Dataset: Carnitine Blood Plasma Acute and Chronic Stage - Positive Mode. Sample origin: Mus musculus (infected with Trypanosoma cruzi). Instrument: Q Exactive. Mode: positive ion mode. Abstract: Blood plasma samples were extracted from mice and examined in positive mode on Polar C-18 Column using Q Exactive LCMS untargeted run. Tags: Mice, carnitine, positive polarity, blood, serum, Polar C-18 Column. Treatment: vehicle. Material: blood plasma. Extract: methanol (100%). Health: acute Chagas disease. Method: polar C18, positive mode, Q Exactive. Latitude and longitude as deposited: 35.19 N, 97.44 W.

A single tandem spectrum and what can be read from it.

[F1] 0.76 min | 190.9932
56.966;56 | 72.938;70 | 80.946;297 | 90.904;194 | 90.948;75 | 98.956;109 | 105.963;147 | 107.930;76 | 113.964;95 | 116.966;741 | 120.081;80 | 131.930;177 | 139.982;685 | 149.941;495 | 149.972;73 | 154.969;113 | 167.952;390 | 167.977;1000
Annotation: Reads as inorganic or metal-containing ion.
